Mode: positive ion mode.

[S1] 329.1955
m/z 67.054 I 10.1 C5H7+
m/z 69.070 I 17.1 C5H9+
m/z 81.070 I 17.9 C6H9+
m/z 83.085 I 26.6 C6H11+
m/z 93.070 I 17.4 C7H9+
m/z 95.086 I 13.0 C7H11+
m/z 97.065 I 15.0 C6H9O+
m/z 107.086 I 13.4 C8H11+
m/z 109.101 I 10.0 C8H13+
m/z 111.080 I 13.0 C7H11O+
m/z 121.101 I 11.0 C9H13+
m/z 149.132 I 79.7 C11H17+
m/z 159.117 I 12.6 C12H15+
m/z 167.143 I 42.9 C11H19O+
m/z 231.159 I 72.0 C12H23O4+
m/z 232.163 I 9.6
m/z 269.175 I 27.0 C15H25O4+
m/z 329.196 I 100.0 C17H29O6+ (precursor)
Interpretation: Ion formula probably C17H29O6+. RT 6.2 min.

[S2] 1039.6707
m/z 86.096 I 13.7 C5H12N+
m/z 104.107 I 85.7 C5H14NO+
m/z 125.000 I 4.7 C2H6O4P+
m/z 184.073 I 100.0 C5H15NO4P+
m/z 185.077 I 3.1
m/z 502.329 I 9.1 C26H49NO6P+
m/z 520.339 I 64.1
m/z 521.343 I 13.5
m/z 1039.672 I 5.0 C52H101N2O14P2+ (precursor)
Interpretation: Ion formula probably C52H101N2O14P2+. Class: Glycerophospholipids. RT 6.4 min.

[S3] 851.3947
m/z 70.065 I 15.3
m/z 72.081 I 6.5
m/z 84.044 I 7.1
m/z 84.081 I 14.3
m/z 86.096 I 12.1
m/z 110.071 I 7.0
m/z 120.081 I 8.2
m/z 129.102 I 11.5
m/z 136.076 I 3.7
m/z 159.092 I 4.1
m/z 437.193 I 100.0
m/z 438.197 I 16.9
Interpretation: Small ions: 129.102 C6H13N2O+, 120.081 C8H10N+, 110.071 C5H8N3+, 86.096 C5H12N+, 84.081 C5H10N+, 84.044 C4H6NO+, 72.081 C4H10N+, 70.065 C4H8N+. Often a marker: 70.065 (proline immonium); isomers are possible. RT 6.1 min.

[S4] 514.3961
m/z 55.055 I 12.9 C4H7+
m/z 57.070 I 22.2 C4H9+
m/z 59.049 I 100.0 C3H7O+
m/z 83.086 I 7.3 C6H11+
m/z 87.080 I 16.6 C5H11O+
m/z 89.060 I 59.3 C4H9O2+
m/z 101.060 I 7.6 C5H9O2+
m/z 101.096 I 35.9 C6H13O+
m/z 103.075 I 47.0 C5H11O2+
m/z 115.112 I 14.6 C7H15O+
m/z 131.107 I 11.4 C7H15O2+
m/z 145.122 I 26.0 C8H17O2+
m/z 147.102 I 13.3 C7H15O3+
m/z 159.138 I 62.0 C9H19O2+
m/z 184.073 I 22.4 C9H12O4+•
m/z 203.164 I 21.4 C11H23O3+
m/z 217.180 I 7.6 C12H25O3+
m/z 453.281 I 15.4
Interpretation: Ion formula probably C25H56NO9+. RT 6.0 min.

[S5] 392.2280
m/z 57.034 I 5.9 C3H5O+
m/z 57.070 I 4.2 C4H9+
m/z 71.086 I 5.7 C5H11+
m/z 135.117 I 14.8 C10H15+
m/z 149.023 I 33.2 C8H5O3+
m/z 153.127 I 10.9 C10H17O+
m/z 159.065 I 100.0 C7H11O4+
m/z 160.069 I 6.8
m/z 167.034 I 4.1 C8H7O4+
m/z 199.133 I 5.9 C11H19O3+
m/z 217.144 I 23.3 C11H21O4+
m/z 255.159 I 14.5 C14H23O4+
m/z 297.169 I 4.5 C16H25O5+
m/z 315.180 I 48.9 C16H27O6+
m/z 316.184 I 8.7
m/z 333.204 I 4.1
m/z 357.191 I 51.1 C18H29O7+
m/z 358.194 I 10.3
Interpretation: Ion formula probably C18H34NO8+. RT 5.9 min.

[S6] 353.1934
m/z 59.049 I 3.3 C3H7O+
m/z 60.053 I 0.8
m/z 67.054 I 1.1 C5H7+
m/z 81.070 I 1.2 C6H9+
m/z 85.028 I 1.5 C4H5O2+
m/z 95.085 I 0.9 C7H11+
m/z 109.101 I 1.6 C8H13+
m/z 159.065 I 4.9 C7H11O4+
m/z 184.073 I 1.7 C9H12O4+•
m/z 195.099 I 7.9 C9H16NaO3+
m/z 271.155 I 1.6 C14H23O5+
m/z 275.113 I 1.2
m/z 293.136 I 9.7 C14H22NaO5+
m/z 293.172 I 15.0 C15H26NaO4+
m/z 293.208 I 0.9
m/z 294.139 I 1.8
m/z 294.175 I 2.2
m/z 353.193 I 100.0 C17H30NaO6+ (precursor)
Interpretation: Ion formula probably C17H30NaO6+. May be an in-source fragment. RT 5.7 min.

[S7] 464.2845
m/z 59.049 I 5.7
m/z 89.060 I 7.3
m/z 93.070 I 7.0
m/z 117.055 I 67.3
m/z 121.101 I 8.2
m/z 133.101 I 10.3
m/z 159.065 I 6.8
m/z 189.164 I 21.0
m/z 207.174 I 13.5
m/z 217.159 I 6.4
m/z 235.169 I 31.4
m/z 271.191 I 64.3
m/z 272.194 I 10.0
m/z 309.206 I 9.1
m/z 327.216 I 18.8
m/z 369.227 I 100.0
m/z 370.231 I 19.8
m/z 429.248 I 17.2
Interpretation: Formula candidates: C22H42NO9+ (87% of fragment height). Neutral losses: H2O + NH3 to 429.248. Small ions: 159.065 C7H11O4+, 133.101 C10H13+, 121.101 C9H13+, 117.055 C5H9O3+, 93.070 C7H9+, 89.060 C4H9O2+, 59.049 C3H7O+. RT 6.0 min.

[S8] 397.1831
m/z 135.117 I 1.8 C10H15+
m/z 153.128 I 1.6 C10H17O+
m/z 159.065 I 3.0 C7H11O4+
m/z 181.047 I 0.9 C7H10NaO4+
m/z 217.143 I 2.4 C11H21O4+
m/z 221.115 I 0.6
m/z 239.125 I 20.0 C11H20NaO4+
m/z 240.129 I 2.4
m/z 255.159 I 5.1 C14H23O4+
m/z 256.162 I 0.6
m/z 277.141 I 2.8 C14H22NaO4+
m/z 315.180 I 2.8 C16H27O6+
m/z 336.223 I 1.1
m/z 337.162 I 15.5 C16H26NaO6+
m/z 337.232 I 0.6
m/z 338.165 I 2.6
m/z 397.183 I 100.0 C18H30NaO8+ (precursor)
Interpretation: C18H30NaO8+; most likely C18H30O8 as [M+Na]+. No structure assigned. Class: Glycerolipids. RT 5.9 min.

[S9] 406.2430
m/z 57.034 I 5.4 C3H5O+
m/z 81.070 I 3.4
m/z 83.086 I 3.9
m/z 117.055 I 4.1 C5H9O3+
m/z 149.133 I 15.5 C11H17+
m/z 159.065 I 100.0 C7H11O4+
m/z 160.069 I 6.0
m/z 167.143 I 7.8 C11H19O+
m/z 213.148 I 4.7 C12H21O3+
m/z 231.159 I 19.3 C12H23O4+
m/z 269.175 I 11.8 C15H25O4+
m/z 311.185 I 3.9
m/z 329.196 I 37.2 C17H29O6+
m/z 330.199 I 6.2
m/z 371.206 I 37.7 C19H31O7+
m/z 372.210 I 7.6
Interpretation: Ion formula probably C19H36NO8+. RT 6.2 min.

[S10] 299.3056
m/z 282.279 I 100.0 C18H36NO+
m/z 283.282 I 18.7
m/z 299.306 I 13.8 C18H39N2O+ (precursor)
Interpretation: Tentatively N-(2-aminoethyl)hexadecanamide, CCCCCCCCCCCCCCCC(=O)NCCN or a related isomer (C18H38N2O, [M+H]+). RT 6.1 min.
Chance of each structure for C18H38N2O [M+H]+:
- 0.60 N-(2-aminoethyl)hexadecanamide, CCCCCCCCCCCCCCCC(=O)NCCN
- 0.40 none of these

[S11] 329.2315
m/z 67.054 I 12.5 C5H7+
m/z 81.070 I 17.5 C6H9+
m/z 87.044 I 18.1 C4H7O2+
m/z 95.086 I 25.4 C7H11+
m/z 109.101 I 19.5 C8H13+
m/z 121.101 I 9.9 C9H13+
m/z 123.117 I 10.0 C9H15+
m/z 135.117 I 8.2 C10H15+
m/z 265.216 I 100.0 C17H29O2+
m/z 266.220 I 17.9
m/z 268.264 I 77.6
m/z 269.267 I 16.5
m/z 270.279 I 13.5
m/z 275.201 I 23.1 C18H27O2+
m/z 293.211 I 52.9 C18H29O3+
m/z 294.215 I 12.3
m/z 311.222 I 15.4 C18H31O4+
m/z 329.230 I 23.5 C18H33O5+ (precursor)
Interpretation: Ion formula probably C18H33O5+. RT 5.8 min.

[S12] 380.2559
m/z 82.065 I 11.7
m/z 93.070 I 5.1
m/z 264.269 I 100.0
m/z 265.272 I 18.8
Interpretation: Likely the lipid SPBP 18:1;O2 (C18H38NO5P, [M+H]+). Much of the strong signal is not assigned to this ion. RT 5.9 min.

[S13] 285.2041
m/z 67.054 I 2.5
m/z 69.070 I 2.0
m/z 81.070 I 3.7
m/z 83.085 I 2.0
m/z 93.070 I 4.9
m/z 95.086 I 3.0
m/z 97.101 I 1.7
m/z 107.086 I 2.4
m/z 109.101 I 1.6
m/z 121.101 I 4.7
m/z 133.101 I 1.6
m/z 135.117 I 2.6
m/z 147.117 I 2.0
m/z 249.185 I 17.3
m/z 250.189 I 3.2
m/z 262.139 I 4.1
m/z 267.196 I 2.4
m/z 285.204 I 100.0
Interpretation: Small ions: 135.117 C10H15+, 121.101 C9H13+, 95.086 C7H11+, 93.070 C7H9+, 83.085 C6H11+, 81.070 C6H9+, 69.070 C5H9+, 67.054 C5H7+. RT 5.9 min.

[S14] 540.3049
m/z 59.049 I 3.1
m/z 86.096 I 15.6 C5H12N+
m/z 89.060 I 5.4
m/z 104.107 I 100.0 C5H14NO+
m/z 105.110 I 3.5
m/z 146.982 I 19.5 C2H5NaO4P+
m/z 335.258 I 3.5
m/z 481.233 I 50.1 C23H39NaO7P+
m/z 482.236 I 10.9
m/z 540.307 I 20.5 C26H48NNaO7P+ (precursor)
Interpretation: C26H48NNaO7P+; most likely C26H48NO7P as [M+Na]+. No structure assigned. Class: Glycerophospholipids. RT 6.1 min.

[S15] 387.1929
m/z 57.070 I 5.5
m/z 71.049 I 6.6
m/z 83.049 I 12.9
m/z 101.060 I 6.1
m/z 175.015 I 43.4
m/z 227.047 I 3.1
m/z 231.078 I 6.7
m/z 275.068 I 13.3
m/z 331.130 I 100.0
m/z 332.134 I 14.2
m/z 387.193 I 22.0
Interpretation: Ion formula probably C21H27N2O5+. RT 6.0 min.

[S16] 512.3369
m/z 60.081 I 5.3 C3H10N+
m/z 86.096 I 14.3 C5H12N+
m/z 104.107 I 100.0 C5H14NO+
m/z 105.110 I 3.8
m/z 125.000 I 5.5 C2H6O4P+
m/z 184.073 I 71.6 C5H15NO4P+
m/z 185.077 I 3.0
m/z 451.267 I 12.6
m/z 452.270 I 3.6
m/z 453.283 I 8.3
m/z 494.325 I 5.8 C24H49NO7P+
m/z 512.344 I 28.4
Interpretation: Tentatively the lipid LPC 16:0;O (C24H50NO8P, [M+H]+). RT 6.1 min.

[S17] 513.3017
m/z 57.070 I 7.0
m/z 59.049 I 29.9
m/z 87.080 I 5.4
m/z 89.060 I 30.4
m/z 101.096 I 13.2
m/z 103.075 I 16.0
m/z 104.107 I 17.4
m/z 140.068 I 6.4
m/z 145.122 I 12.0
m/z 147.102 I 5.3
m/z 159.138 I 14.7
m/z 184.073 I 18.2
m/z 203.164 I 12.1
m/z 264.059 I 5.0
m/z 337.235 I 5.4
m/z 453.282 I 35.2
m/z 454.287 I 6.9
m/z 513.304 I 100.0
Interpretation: Formula candidates: C22H45N2O11+ (93% of fragment height). If C22H45N2O11+: main product ions: 453.282 C20H41N2O9+, 203.164 C11H23O3+, 159.138 C9H19O2+, 147.102 C7H15O3+, 145.122 C8H17O2+, 104.107 C5H14NO+, 103.075 C5H11O2+, 101.096 C6H13O+, 89.060 C4H9O2+, 87.080 C5H11O+, 59.049 C3H7O+, 57.070 C4H9+. RT 6.0 min.

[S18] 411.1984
m/z 149.132 I 2.1 C11H17+
m/z 159.065 I 3.0 C7H11O4+
m/z 167.143 I 1.1 C11H19O+
m/z 231.159 I 2.2 C12H23O4+
m/z 253.141 I 18.6 C12H22NaO4+
m/z 254.145 I 2.2
m/z 264.268 I 1.6
m/z 269.175 I 5.3 C15H25O4+
m/z 291.157 I 3.1 C15H24NaO4+
m/z 329.196 I 2.2 C17H29O6+
m/z 351.178 I 15.3 C17H28NaO6+
m/z 352.181 I 2.5
m/z 362.259 I 4.9
m/z 362.760 I 1.3
m/z 371.264 I 9.6
m/z 371.766 I 2.7
m/z 391.778 I 3.0
m/z 411.199 I 100.0 C19H32NaO8+ (precursor)
Interpretation: Ion formula probably C19H32NaO8+. RT 6.2 min.

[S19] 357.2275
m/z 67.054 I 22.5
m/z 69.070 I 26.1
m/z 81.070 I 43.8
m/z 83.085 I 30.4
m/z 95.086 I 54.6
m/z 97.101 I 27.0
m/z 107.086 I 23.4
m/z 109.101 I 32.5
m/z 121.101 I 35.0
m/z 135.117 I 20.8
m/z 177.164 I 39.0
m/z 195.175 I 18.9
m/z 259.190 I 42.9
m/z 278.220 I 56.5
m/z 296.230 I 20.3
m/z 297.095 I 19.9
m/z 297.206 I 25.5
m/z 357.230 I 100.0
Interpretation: Neutral losses: C2H4O2 to 297.206, C6H10O5 to 195.175, C6H12O6 to 177.164. Small ions: 135.117 C10H15+, 121.101 C9H13+, 109.101 C8H13+, 107.086 C8H11+, 97.101 C7H13+, 95.086 C7H11+, 83.085 C6H11+, 81.070 C6H9+, 69.070 C5H9+, 67.054 C5H7+. RT 6.1 min.

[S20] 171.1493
m/z 55.054 I 4.0 C4H7+
m/z 72.044 I 27.7 C3H6NO+
m/z 83.085 I 9.5 C6H11+
m/z 84.044 I 8.0 C4H6NO+
m/z 89.071 I 53.6 C3H9N2O+
m/z 89.940 I 4.5
m/z 100.112 I 11.4 C6H14N+
m/z 107.950 I 4.4
m/z 125.961 I 5.2
m/z 128.951 I 18.2
m/z 129.066 I 3.6
m/z 130.050 I 11.0
m/z 130.086 I 8.4
m/z 130.966 I 14.7
m/z 146.961 I 17.2
m/z 148.018 I 4.8
m/z 148.977 I 39.0
m/z 171.149 I 100.0 C9H19N2O+ (precursor)
Interpretation: C9H19N2O+; most likely C9H18N2O as [M+H]+. No structure assigned. RT 6.2 min.

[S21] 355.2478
m/z 67.054 I 28.2 C5H7+
m/z 69.070 I 17.5 C5H9+
m/z 81.070 I 37.6 C6H9+
m/z 93.070 I 15.0 C7H9+
m/z 95.086 I 38.0 C7H11+
m/z 97.065 I 13.1 C6H9O+
m/z 109.101 I 28.4 C8H13+
m/z 121.101 I 15.9 C9H13+
m/z 123.117 I 20.8 C9H15+
m/z 133.101 I 13.2 C10H13+
m/z 143.070 I 20.4 C7H11O3+
m/z 147.117 I 13.8 C11H15+
m/z 217.195 I 12.7 C16H25+
m/z 241.195 I 14.8 C18H25+
m/z 259.206 I 24.8 C18H27O+
m/z 277.216 I 100.0 C18H29O2+
m/z 278.220 I 17.2
m/z 295.227 I 34.5 C18H31O3+
Interpretation: C20H35O5+; most likely C20H34O5 as [M+H]+. No structure assigned. RT 6.1 min.

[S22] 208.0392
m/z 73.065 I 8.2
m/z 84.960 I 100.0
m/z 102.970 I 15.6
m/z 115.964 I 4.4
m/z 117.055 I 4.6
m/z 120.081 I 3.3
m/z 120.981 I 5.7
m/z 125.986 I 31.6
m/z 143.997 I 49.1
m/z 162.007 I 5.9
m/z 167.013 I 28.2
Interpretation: Probably not a sample metabolite as such: calcium adduct ion, CaC7H10N3O2+. RT 6.3 min.

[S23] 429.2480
m/z 81.070 I 21.6 C6H9+
m/z 93.070 I 29.8 C7H9+
m/z 95.086 I 22.1 C7H11+
m/z 107.086 I 22.3 C8H11+
m/z 109.101 I 20.5 C8H13+
m/z 119.086 I 22.0 C9H11+
m/z 121.101 I 33.5 C9H13+
m/z 133.101 I 39.6 C10H13+
m/z 137.096 I 20.6 C9H13O+
m/z 159.065 I 59.4 C7H11O4+
m/z 189.164 I 58.2 C14H21+
m/z 199.148 I 20.9 C15H19+
m/z 207.174 I 29.2 C14H23O+
m/z 217.159 I 20.9 C15H21O+
m/z 235.169 I 88.1 C15H23O2+
m/z 271.191 I 100.0 C15H27O4+
m/z 309.206 I 22.3 C18H29O4+
m/z 369.227 I 78.3 C20H33O6+
Interpretation: C22H37O8+; most likely C22H36O8 as [M+H]+. No structure assigned. RT 6.0 min.

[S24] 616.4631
m/z 55.055 I 9.6 C4H7+
m/z 57.070 I 22.0 C4H9+
m/z 59.049 I 100.0 C3H7O+
m/z 83.086 I 6.1 C6H11+
m/z 87.044 I 6.3 C4H7O2+
m/z 87.080 I 14.9 C5H11O+
m/z 89.060 I 52.7 C4H9O2+
m/z 101.060 I 7.0 C5H9O2+
m/z 101.096 I 25.4 C6H13O+
m/z 103.075 I 37.0 C5H11O2+
m/z 115.112 I 17.2 C7H15O+
m/z 131.107 I 11.0 C7H15O2+
m/z 133.086 I 9.8 C6H13O3+
m/z 145.122 I 19.5 C8H17O2+
m/z 147.102 I 10.3 C7H15O3+
m/z 159.138 I 51.9 C9H19O2+
m/z 203.164 I 13.8 C11H23O3+
m/z 217.180 I 7.0 C12H25O3+
Interpretation: Tentatively CCCCCCCCCCOCCOCCOCCOCCOCCOCCOCCOCCOCCOCCO or a related isomer (C30H62O11, [M+NH4]+). Class: Organooxygen compounds. RT 6.3 min.

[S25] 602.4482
m/z 55.055 I 15.1 C4H7+
m/z 57.070 I 28.3 C4H9+
m/z 59.049 I 100.0 C3H7O+
m/z 83.086 I 9.7 C6H11+
m/z 87.081 I 18.8 C5H11O+
m/z 89.060 I 94.6 C4H9O2+
m/z 101.060 I 9.1 C5H9O2+
m/z 101.096 I 43.5 C6H13O+
m/z 103.075 I 47.5 C5H11O2+
m/z 115.112 I 16.5 C7H15O+
m/z 131.107 I 18.0 C7H15O2+
m/z 133.086 I 22.5 C6H13O3+
m/z 142.123 I 9.2
m/z 145.122 I 36.7 C8H17O2+
m/z 147.102 I 17.3 C7H15O3+
m/z 159.138 I 65.4 C9H19O2+
m/z 189.149 I 13.2 C10H21O3+
m/z 203.164 I 28.1 C11H23O3+
Interpretation: Tentatively CCCCCOCCOCCOCCOCCOCCOCCOCCOCCOCCOCCOCCCC or a related isomer (C29H60O11, [M+NH4]+). Class: Organooxygen compounds. RT 6.0 min.

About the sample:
Sample origin: Baboon
Mass spectrometer: Q Exactive
Study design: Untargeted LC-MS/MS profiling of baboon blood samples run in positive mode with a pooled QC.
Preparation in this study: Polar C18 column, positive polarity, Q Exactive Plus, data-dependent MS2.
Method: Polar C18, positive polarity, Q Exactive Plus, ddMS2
Material: blood
Study: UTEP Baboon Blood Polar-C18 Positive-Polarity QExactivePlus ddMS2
